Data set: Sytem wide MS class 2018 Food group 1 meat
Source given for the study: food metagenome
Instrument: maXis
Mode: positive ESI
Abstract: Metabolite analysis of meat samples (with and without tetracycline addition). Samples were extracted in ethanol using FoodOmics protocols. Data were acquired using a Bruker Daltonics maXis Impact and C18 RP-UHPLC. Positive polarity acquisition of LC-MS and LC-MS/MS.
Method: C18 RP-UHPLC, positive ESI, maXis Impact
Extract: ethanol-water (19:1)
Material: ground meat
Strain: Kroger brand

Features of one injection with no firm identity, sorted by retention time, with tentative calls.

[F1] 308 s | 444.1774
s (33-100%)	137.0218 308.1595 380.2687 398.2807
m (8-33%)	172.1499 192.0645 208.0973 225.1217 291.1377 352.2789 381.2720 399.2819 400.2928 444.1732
Peaks explained: 308.1595 C15H22N3O4+, 208.0973 C11H14NO3+, 192.0645 C10H10NO3+. Ion formula probably C22H26N3O7+. Much of the strong signal is not assigned to this ion.

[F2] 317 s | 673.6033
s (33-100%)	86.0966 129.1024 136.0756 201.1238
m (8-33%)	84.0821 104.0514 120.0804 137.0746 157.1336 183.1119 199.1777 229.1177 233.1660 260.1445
By mass alone: 157.1336 C8H17N2O+, 136.0756 C8H10NO+, 129.1024 C6H13N2O+, 120.0804 C8H10N+, 86.0966 C5H12N+. Often a marker: 136.0756 (tyrosine immonium), 120.0804 (phenylalanine immonium), 86.0966 (leucine or isoleucine immonium); isomers are possible.

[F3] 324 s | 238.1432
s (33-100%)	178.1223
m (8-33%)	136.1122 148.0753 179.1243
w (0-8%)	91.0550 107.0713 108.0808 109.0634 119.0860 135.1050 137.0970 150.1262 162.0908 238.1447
Losses from the precursor: C2H4O2 to 178.1223. Ion C13H20NO3+, likely [M+H]+ of C13H19NO3; structure open.

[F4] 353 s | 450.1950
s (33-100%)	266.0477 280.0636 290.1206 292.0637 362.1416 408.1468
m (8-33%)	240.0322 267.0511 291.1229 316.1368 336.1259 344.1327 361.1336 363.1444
Losses from the precursor: C3H6 to 408.1468. Fragments: 362.1416 C19H24NO4S+, 292.0637 C14H14NO4S+, 290.1206 C16H20NO2S+, 266.0477 C12H12NO4S+. Ion formula probably C23H32NO6S+.

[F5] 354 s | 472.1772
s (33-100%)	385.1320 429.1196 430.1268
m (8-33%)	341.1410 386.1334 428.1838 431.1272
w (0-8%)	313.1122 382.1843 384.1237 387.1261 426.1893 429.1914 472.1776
Ion formula probably C23H31NNaO6S+. This ion alone may not settle the call.

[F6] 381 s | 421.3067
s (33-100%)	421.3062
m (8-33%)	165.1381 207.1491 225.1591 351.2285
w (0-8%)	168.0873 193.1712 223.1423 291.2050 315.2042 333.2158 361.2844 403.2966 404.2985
Losses from the precursor: C2H4O2 to 361.2844. By mass alone: 165.1381 C10H17N2+. Formula candidates: C24H41N2O4+ (50% of fragment height). Top candidate: [M+H]+ of C24H40N2O4.

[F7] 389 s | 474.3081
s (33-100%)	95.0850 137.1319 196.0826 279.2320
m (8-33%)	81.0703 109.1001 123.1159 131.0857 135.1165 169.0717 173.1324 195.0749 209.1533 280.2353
By mass alone: 173.1324 C13H17+, 169.0717 C6H9N4O2+, 137.1319 C10H17+, 135.1165 C10H15+, 131.0857 C10H11+, 123.1159 C9H15+, 95.0850 C7H11+, 81.0703 C6H9+. Formula candidates: C25H40N5O4+ (87% of fragment height).

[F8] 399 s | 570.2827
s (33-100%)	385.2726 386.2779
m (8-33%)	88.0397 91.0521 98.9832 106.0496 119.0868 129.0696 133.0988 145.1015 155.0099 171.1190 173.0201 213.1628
Likely the lipid LPS 22:6 (C28H44NO9P, [M+H]+).
